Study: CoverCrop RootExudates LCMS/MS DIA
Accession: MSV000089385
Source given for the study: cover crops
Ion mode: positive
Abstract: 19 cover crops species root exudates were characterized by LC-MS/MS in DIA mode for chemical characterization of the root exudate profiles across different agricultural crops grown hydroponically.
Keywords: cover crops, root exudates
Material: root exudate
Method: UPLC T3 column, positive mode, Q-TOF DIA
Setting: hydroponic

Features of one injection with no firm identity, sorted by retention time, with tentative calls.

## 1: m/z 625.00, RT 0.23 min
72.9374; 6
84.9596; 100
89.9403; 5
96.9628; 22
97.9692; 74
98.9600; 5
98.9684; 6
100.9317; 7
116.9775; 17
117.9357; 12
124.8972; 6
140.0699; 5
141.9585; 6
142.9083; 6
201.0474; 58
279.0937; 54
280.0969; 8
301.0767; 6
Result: Reads as inorganic or metal-containing ion.

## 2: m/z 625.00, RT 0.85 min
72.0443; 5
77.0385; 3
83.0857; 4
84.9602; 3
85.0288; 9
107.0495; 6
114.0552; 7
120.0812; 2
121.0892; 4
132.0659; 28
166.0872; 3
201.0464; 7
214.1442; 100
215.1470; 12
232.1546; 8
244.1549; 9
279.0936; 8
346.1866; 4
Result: Reads as inorganic or metal-containing ion. A better scan would help confirm this.

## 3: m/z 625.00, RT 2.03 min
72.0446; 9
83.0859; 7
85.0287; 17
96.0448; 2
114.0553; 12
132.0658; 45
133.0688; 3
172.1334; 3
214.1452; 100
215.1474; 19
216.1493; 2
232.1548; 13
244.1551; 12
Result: Reads as inorganic or metal-containing ion. A better scan would help confirm this.

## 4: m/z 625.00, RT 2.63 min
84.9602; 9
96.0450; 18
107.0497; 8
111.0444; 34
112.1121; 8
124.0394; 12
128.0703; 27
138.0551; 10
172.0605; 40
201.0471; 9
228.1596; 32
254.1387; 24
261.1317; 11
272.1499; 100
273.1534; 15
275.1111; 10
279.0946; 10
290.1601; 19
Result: Reads as inorganic or metal-containing ion. A better scan would help confirm this.

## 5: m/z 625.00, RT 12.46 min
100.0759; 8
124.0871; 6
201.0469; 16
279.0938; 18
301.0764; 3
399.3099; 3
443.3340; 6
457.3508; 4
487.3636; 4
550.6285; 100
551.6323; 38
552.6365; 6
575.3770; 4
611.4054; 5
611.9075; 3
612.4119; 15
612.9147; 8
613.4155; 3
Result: Reads as siloxane background ion. A better scan would help confirm this.

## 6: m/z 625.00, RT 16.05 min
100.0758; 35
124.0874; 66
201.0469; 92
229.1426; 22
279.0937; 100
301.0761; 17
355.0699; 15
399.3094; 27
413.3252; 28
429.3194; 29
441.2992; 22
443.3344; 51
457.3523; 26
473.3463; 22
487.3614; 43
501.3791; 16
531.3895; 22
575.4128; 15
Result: Reads as siloxane background ion. A better scan would help confirm this.

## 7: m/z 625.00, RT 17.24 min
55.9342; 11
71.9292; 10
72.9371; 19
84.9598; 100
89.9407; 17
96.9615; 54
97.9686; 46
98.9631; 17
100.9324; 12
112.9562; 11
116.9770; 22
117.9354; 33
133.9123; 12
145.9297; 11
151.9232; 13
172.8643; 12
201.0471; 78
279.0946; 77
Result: Reads as inorganic or metal-containing ion.

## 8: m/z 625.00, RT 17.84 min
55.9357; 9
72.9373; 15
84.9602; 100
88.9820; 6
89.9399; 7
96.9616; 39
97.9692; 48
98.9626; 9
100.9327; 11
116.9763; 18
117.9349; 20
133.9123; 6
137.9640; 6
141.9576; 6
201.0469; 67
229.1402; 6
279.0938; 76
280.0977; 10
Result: Reads as inorganic or metal-containing ion.

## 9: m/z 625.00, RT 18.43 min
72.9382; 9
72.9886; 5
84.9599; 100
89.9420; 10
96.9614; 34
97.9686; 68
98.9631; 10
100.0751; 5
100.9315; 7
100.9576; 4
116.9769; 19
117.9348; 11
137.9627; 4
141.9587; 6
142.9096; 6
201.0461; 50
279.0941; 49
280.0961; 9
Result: Reads as inorganic or metal-containing ion.

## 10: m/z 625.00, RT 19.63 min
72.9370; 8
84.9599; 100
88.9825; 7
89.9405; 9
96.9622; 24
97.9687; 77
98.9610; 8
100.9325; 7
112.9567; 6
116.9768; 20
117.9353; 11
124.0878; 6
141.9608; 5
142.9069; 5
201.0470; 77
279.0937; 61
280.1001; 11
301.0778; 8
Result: Reads as inorganic or metal-containing ion.
